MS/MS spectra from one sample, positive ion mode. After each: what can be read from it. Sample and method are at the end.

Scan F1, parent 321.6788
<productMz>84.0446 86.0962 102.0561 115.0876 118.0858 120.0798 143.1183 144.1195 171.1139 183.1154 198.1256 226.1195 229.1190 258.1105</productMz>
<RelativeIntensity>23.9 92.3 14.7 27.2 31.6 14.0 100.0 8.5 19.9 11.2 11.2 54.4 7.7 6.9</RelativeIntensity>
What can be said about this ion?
Low-mass fragments fit 118.0858 C5H12NO2+, 86.0962 C5H12N+, 84.0446 C4H6NO+. Possible markers: 86.0962 (leucine or isoleucine immonium), 84.0446 (glutamate or glutamine fragment). No formula scored well. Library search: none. RT = 145 s

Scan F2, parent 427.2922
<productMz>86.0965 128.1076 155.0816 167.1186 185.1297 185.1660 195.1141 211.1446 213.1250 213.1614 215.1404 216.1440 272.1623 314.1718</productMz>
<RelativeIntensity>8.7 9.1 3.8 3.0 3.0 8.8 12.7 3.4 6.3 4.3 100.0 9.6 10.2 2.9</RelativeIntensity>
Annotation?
The ion is C21H39N4O5+. This scan alone may not settle the call. RT = 149 s

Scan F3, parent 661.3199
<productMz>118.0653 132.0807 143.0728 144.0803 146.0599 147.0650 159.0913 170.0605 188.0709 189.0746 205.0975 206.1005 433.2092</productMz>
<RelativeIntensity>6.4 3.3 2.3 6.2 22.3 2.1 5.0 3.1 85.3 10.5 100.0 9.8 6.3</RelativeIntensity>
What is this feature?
Low-mass fragments fit 159.0913 C10H11N2+, 144.0803 C10H10N+, 118.0653 C8H8N+. No formula scored well. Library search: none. RT = 53 s

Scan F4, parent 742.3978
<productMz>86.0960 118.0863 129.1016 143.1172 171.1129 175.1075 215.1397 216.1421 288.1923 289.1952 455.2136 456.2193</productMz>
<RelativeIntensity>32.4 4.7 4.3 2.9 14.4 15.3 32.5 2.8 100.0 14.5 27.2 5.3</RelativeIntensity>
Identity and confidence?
Low-mass fragments fit 171.1129 C8H15N2O2+, 86.0960 C5H12N+. Possible markers: 86.0960 (leucine or isoleucine immonium). No formula scored well. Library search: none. RT = 124 s

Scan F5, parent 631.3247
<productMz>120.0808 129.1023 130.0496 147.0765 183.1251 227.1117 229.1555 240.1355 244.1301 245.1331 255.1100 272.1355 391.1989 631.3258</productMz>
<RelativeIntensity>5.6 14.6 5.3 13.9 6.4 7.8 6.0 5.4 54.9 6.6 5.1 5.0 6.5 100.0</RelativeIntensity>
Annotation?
Low-mass fragments fit 147.0765 C5H11N2O3+, 130.0496 C5H8NO3+, 129.1023 C6H13N2O+, 120.0808 C8H10N+. Ranked ion formulas (unconfirmed): C34H43N6O6+ (score 0.10, explains 100%). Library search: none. RT = 137 s

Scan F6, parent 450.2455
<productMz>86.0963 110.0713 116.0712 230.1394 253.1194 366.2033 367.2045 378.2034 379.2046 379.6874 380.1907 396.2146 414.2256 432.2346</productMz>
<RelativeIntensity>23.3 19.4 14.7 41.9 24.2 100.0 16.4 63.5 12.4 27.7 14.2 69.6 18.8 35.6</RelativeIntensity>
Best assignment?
Ion formula probably C19H36N3O9+. Confidence 0.60. RT = 132 s.
Ranked candidates for C19H35N3O9 [M+H]+: 0.06 CC(C)CC(NCC(=O)C(O)C(O)C(O)CO)C(=O)NCC(=O)NC(C(=O)O)C(C)C (in silico); 0.04 CCC(C)C(NCC(=O)C(O)C(O)C(O)CO)C(=O)NCC(=O)NC(C(=O)O)C(C)C (in silico); 0.90 something else
Peak formulas, by exact mass: m/z 86.0963 C5H12N+; m/z 110.0713 C5H8N3+; m/z 116.0712 C5H10NO2+; m/z 230.1394 C11H20NO4+; m/z 366.2033 C18H28N3O5+ loss of CH8O4; m/z 378.2034 C19H28N3O5+ loss of H8O4; m/z 380.1907 C16H30NO9+ loss of C3H6N2; m/z 396.2146 C19H30N3O6+ loss of 3 H2O; m/z 432.2346 C19H34N3O8+ loss of H2O

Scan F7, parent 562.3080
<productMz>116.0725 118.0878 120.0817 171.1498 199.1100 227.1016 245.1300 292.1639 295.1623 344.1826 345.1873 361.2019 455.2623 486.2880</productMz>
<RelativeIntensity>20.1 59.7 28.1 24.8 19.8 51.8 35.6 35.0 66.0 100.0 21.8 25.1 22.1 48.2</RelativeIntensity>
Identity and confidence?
Low-mass fragments fit 171.1498 C9H19N2O+. No formula scored well. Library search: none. RT = 212 s

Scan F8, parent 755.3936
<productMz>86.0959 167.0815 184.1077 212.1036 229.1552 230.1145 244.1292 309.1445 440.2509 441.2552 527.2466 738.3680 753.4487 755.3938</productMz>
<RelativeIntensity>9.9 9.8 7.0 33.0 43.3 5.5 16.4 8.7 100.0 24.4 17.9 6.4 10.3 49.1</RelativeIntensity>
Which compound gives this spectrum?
C33H55N8O12+; most likely C33H54N8O12 as [M+H]+. No structure assigned. Confidence 0.84. RT = 152 s.
Peak formulas, by exact mass: m/z 86.0959 C5H12N+; m/z 167.0815 C8H11N2O2+; m/z 184.1077 C8H14N3O2+; m/z 212.1036 C9H14N3O3+; m/z 229.1552 C11H21N2O3+; m/z 244.1292 C10H18N3O4+; m/z 309.1445 C15H21N2O5+; m/z 527.2466 C22H35N6O9+; m/z 738.3680 C33H52N7O12+ loss of NH3; m/z 755.3938 C33H55N8O12+ precursor

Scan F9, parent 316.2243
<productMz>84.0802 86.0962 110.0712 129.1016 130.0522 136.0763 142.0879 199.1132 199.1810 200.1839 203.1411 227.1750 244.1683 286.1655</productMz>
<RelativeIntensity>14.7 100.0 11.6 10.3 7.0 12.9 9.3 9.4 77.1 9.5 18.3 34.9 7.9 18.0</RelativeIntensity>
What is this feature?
Ion formula probably C15H30N3O4+. This scan alone may not settle the call. Confidence 0.74. RT = 74 s.
Ranked candidates for C15H29N3O4 [M+H]+: 0.06 Ile-Ile-Ala, CCC(C)C(N)C(=O)NC(C(=O)NC(C)C(=O)O)C(C)CC; 0.04 Leu-Leu-Ala, CC(C)CC(N)C(=O)NC(CC(C)C)C(=O)NC(C)C(=O)O; 0.04 Ile-Leu-Ala, CCC(C)C(N)C(=O)NC(CC(C)C)C(=O)NC(C)C(=O)O; 0.03 Leu-Ile-Ala, CCC(C)C(NC(=O)C(N)CC(C)C)C(=O)NC(C)C(=O)O; 0.83 something else
Peak formulas, by exact mass: m/z 84.0802 C5H10N+; m/z 86.0962 C5H12N+; m/z 110.0712 C5H8N3+; m/z 129.1016 C6H13N2O+; m/z 136.0763 C8H10NO+; m/z 199.1810 C11H23N2O+; m/z 203.1411 C12H17N3+•; m/z 227.1750 C12H23N2O2+ loss of C3H7NO2

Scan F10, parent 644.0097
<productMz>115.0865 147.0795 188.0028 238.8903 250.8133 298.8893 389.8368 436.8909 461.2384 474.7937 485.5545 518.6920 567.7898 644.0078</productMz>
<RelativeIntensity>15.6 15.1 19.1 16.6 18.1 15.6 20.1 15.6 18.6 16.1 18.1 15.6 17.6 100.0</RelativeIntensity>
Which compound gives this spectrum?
Likely inorganic or metal-containing ion. Confidence 0.65. RT = 755 s

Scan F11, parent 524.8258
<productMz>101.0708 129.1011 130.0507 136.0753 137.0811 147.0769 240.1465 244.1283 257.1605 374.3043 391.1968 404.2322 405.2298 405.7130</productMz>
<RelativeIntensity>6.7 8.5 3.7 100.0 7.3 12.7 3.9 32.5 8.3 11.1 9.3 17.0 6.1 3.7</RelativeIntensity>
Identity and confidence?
Low-mass fragments fit 147.0769 C5H11N2O3+, 101.0708 C4H9N2O+. No formula scored well. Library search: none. RT = 263 s

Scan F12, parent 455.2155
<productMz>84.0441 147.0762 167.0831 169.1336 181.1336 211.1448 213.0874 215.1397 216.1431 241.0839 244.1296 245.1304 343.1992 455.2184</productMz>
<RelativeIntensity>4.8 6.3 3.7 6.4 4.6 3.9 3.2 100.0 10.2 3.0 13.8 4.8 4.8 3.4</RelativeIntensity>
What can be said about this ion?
C20H31N4O8+; most likely C20H30N4O8 as [M+H]+. No structure assigned. Confidence 0.89. RT = 120 s.
Ranked candidates for C20H30N4O8 [M+H]+: 0.16 CC(C)C(NC(=O)C1CCCN1C(=O)C(CCC(=O)O)NC(=O)C1CCC(=O)N1)C(=O)O (in silico); 0.84 something else
Peak formulas, by exact mass: m/z 84.0441 C4H6NO+; m/z 147.0762 C5H11N2O3+; m/z 169.1336 C9H17N2O+; m/z 181.1336 C10H17N2O+; m/z 215.1397 C10H19N2O3+; m/z 244.1296 C10H18N3O4+; m/z 455.2184 C20H31N4O8+ precursor

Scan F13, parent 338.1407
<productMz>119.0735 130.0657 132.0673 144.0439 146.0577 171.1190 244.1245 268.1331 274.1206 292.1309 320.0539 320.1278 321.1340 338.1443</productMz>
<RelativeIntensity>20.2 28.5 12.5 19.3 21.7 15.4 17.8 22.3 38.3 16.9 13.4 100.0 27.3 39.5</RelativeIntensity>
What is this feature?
Ion formula probably C20H20NO4+. This scan alone may not settle the call. Confidence 0.74. RT = 200 s.
Peak formulas, by exact mass: m/z 119.0735 C8H9N+•; m/z 130.0657 C9H8N+; m/z 144.0439 C9H6NO+; m/z 244.1245 C19H16+•; m/z 268.1331 C17H18NO2+ loss of C3H2O2; m/z 274.1206 C16H18O4+•; m/z 320.1278 C20H18NO3+ loss of H2O

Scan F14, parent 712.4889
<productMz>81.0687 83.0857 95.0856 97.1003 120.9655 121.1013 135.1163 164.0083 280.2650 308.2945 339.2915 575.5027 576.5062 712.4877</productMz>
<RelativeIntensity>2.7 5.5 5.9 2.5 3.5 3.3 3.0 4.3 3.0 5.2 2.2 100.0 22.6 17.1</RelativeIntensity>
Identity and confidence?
C37H72NNaO8P+; most likely C37H72NO8P as [M+Na]+. No structure assigned. Likely class: Glycerophospholipids. This scan alone may not settle the call. Confidence 0.85. RT = 703 s.
Peak formulas, by exact mass: m/z 83.0857 C6H11+; m/z 95.0856 C7H11+; m/z 164.0083 C2H8NNaO4P+; m/z 308.2945 C20H38NO+; m/z 575.5027 C35H68NaO4+; m/z 712.4877 C37H72NNaO8P+ precursor

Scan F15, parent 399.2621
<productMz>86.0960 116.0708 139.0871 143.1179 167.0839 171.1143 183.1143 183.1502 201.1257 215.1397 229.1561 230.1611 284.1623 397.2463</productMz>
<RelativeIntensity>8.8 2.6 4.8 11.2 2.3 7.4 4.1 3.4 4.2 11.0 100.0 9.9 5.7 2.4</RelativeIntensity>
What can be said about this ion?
The ion is C19H35N4O5+. This scan alone may not settle the call. RT = 144 s

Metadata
Organism: Escherichia coli
Instrument: maXis 4G
Preparation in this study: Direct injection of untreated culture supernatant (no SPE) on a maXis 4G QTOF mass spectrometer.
Material: culture supernatant
Method: direct injection, maXis 4G
Extract: untreated, no SPE
Setting: American Gut bloom isolates
Study: AMG Bloom Attack untreated supernatant
